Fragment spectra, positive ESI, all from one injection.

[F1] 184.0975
strong (>30%): 124.076 [C7H10NO+ loss of C2H4O2] 138.092 [C8H12NO+ loss of CH2O2] 166.087 [C9H12NO2+ loss of H2O] 184.098 [C9H14NO3+ (precursor)]
medium (5-30%): 84.960 95.086 [C7H11+ loss of C2H3NO3] 110.097 [C7H12N+ loss of C2H2O3] 113.964 114.957 114.964 114.968 115.965 116.972 117.980 120.081 [C8H10N+ loss of CH2O2 + H2O] 123.081 [C8H11O+ loss of CH3NO2] 125.079 139.095 142.050 [C6H8NO3+ loss of C3H6] 148.076 [C9H10NO+ loss of 2 H2O] 156.102 [C8H14NO2+ loss of CO] 167.090
Call: Ion C9H14NO3+, likely [M+H]+ of C9H13NO3; structure open. (p = 0.83). Retention time: 1.7 min.

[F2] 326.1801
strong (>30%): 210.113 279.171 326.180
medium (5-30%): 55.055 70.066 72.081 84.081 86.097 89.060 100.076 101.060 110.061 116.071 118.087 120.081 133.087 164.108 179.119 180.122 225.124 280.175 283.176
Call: Precursor loses CH2O2 to 280.175. Fragments with one fitting formula: 164.108 C10H14NO+, 133.087 C6H13O3+, 120.081 C8H10N+, 118.087 C5H12NO2+, 116.071 C5H10NO2+, 110.061 C6H8NO+, 101.060 C5H9O2+, 100.076 C5H10NO+, 89.060 C4H9O2+, 86.097 C5H12N+, 84.081 C5H10N+, 72.081 C4H10N+, 70.066 C4H8N+, 55.055 C4H7+. Often a marker: 70.066 (proline immonium); isomers are possible. Retention time: 1.8 min.

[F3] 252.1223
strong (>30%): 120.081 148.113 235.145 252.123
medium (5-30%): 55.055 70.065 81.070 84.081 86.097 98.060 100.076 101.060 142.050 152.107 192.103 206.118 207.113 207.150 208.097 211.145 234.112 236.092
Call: Composition C12H15N5Na+; not identified further. Another ion of the same compound would help confirm this. Retention time: 2.3 min.

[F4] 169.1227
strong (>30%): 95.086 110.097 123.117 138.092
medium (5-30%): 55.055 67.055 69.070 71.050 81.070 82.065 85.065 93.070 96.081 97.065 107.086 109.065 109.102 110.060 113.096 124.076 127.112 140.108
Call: Ion C10H17O2+, likely [M+H]+ of C10H16O2; structure open. Much of the strong signal is not assigned to this ion. Retention time: 2.5 min.

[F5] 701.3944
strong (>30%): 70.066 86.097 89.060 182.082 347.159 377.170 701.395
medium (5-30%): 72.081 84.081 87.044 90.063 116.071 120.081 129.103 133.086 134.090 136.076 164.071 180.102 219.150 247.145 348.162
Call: Fragments with one fitting formula: 136.076 C8H10NO+, 133.086 C6H13O3+, 129.103 C6H13N2O+, 120.081 C8H10N+, 116.071 C5H10NO2+, 89.060 C4H9O2+, 87.044 C4H7O2+, 86.097 C5H12N+, 84.081 C5H10N+, 72.081 C4H10N+, 70.066 C4H8N+. Often a marker: 136.076 (tyrosine immonium), 133.086 (polyethylene glycol unit), 120.081 (phenylalanine immonium); isomers are possible. Retention time: 2.9 min.

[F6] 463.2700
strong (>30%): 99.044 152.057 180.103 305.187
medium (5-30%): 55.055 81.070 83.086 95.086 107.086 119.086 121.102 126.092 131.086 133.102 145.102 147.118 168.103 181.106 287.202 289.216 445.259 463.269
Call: Precursor loses H2O to 445.259. Fragments with one fitting formula: 168.103 C9H14NO2+, 147.118 C11H15+, 145.102 C11H13+, 133.102 C10H13+, 131.086 C10H11+, 126.092 C7H12NO+, 121.102 C9H13+, 119.086 C9H11+, 107.086 C8H11+, 99.044 C5H7O2+, 95.086 C7H11+, 83.086 C6H11+, 81.070 C6H9+. Retention time: 3.7 min.

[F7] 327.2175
strong (>30%): 57.071 [C4H9+] 67.055 [C5H7+] 69.070 [C5H9+] 81.070 [C6H9+] 85.065 [C5H9O+] 93.070 [C7H9+] 95.086 [C7H11+] 107.086 [C8H11+] 109.102 [C8H13+] 111.081 [C7H11O+] 135.117 [C10H15+] 145.102 [C11H13+] 263.201 [C17H27O2+ loss of CH2O2 + H2O] 267.196 [C16H27O3+ loss of C2H4O2] 268.122 275.201 291.196 [C18H27O3+ loss of 2 H2O] 293.212 298.132 327.217 [C18H31O5+ (precursor)]
medium (5-30%): 207.139 [C13H19O2+] 273.186 [C18H25O2+ loss of 3 H2O]
Call: Composition C18H31O5+; not identified further. This scan alone may not settle the call. (p = 0.94). Retention time: 4.2 min.

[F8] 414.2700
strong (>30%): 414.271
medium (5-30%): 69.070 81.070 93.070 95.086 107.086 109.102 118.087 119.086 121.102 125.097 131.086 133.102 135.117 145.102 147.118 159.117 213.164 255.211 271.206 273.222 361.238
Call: Fragments with one fitting formula: 159.117 C12H15+, 147.118 C11H15+, 145.102 C11H13+, 135.117 C10H15+, 133.102 C10H13+, 131.086 C10H11+, 125.097 C8H13O+, 121.102 C9H13+, 119.086 C9H11+, 118.087 C5H12NO2+, 109.102 C8H13+, 107.086 C8H11+, 95.086 C7H11+, 93.070 C7H9+, 81.070 C6H9+, 69.070 C5H9+. Retention time: 4.4 min.

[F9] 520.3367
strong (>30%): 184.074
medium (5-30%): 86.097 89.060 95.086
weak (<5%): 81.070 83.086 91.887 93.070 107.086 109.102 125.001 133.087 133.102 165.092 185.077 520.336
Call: Fragments with one fitting formula: 95.086 C7H11+, 89.060 C4H9O2+, 86.097 C5H12N+. Retention time: 5.0 min.

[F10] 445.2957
strong (>30%): 149.097 [C10H13O+] 165.092 [C10H13O2+] 189.128 [C13H17O+] 253.195 [C19H25+] 271.206 [C19H27O+]
medium (5-30%): 81.070 [C6H9+] 95.086 [C7H11+] 107.086 [C8H11+] 109.101 [C8H13+] 121.102 [C9H13+] 133.102 [C10H13+] 147.118 [C11H15+] 151.076 [C9H11O2+] 157.102 [C12H13+] 159.117 [C12H15+] 166.095 175.112 [C12H15O+] 191.107 [C12H15O2+] 203.143 [C14H19O+] 254.200 272.210 445.296 [C27H41O5+ (precursor)]
Call: Ion C27H41O5+, likely [M+H]+ of C27H40O5; structure open. Class: Steroids and steroid derivatives. (p = 0.90). Retention time: 5.3 min.

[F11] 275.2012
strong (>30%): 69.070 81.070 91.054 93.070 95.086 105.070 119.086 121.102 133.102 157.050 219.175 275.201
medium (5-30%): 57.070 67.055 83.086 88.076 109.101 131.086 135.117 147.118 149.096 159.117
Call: Fragments with one fitting formula: 159.117 C12H15+, 149.096 C10H13O+, 147.118 C11H15+, 135.117 C10H15+, 133.102 C10H13+, 131.086 C10H11+, 121.102 C9H13+, 119.086 C9H11+, 109.101 C8H13+, 105.070 C8H9+, 95.086 C7H11+, 93.070 C7H9+, 91.054 C7H7+, 83.086 C6H11+, 81.070 C6H9+, 69.070 C5H9+, 67.055 C5H7+, 57.070 C4H9+. Often a marker: 91.054 (benzyl or tropylium); isomers are possible. Retention time: 5.3 min.

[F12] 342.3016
strong (>30%): 76.040 [C2H6NO2+] 301.142 326.270 [C19H36NO3+ loss of CH4]
medium (5-30%): 69.070 [C5H9+] 71.086 [C5H11+] 81.070 [C6H9+] 83.086 [C6H11+] 86.097 [C5H12N+] 89.060 93.070 [C7H9+] 95.086 [C7H11+] 97.102 [C7H13+] 105.034 [C7H5O+] 109.102 [C8H13+] 121.102 [C9H13+] 133.087 135.045 135.118 [C10H15+] 163.076 264.269 [C18H34N+ loss of C2H6O3] 279.232 [C18H31O2+ loss of C2H9NO] 293.212
Call: Tentatively N-octadecanoyl-glycine, CCCCCCCCCCCCCCCCCC(=O)NCC(=O)O or a related isomer (C20H39NO3, [M+H]+). Class: Carboxylic acids and derivatives. (p = 0.70). Retention time: 5.8 min.
Ranked candidates for C20H39NO3 [M+H]+: 0.70 N-octadecanoyl-glycine, CCCCCCCCCCCCCCCCCC(=O)NCC(=O)O; 0.30 something else

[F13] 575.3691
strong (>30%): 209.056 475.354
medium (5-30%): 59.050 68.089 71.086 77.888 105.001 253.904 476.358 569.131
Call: Fragments with one fitting formula: 71.086 C5H11+, 59.050 C3H7O+. Retention time: 8.1 min.

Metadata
Source: Homo sapiens
Mass spectrometer: Q Exactive
Preparation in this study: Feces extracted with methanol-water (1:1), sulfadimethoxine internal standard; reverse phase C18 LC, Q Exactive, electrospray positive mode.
Treatment: vegan diet
Method: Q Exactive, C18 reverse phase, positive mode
Material: feces
Extract: methanol-water (1:1)
Material form: lyophilized
Title: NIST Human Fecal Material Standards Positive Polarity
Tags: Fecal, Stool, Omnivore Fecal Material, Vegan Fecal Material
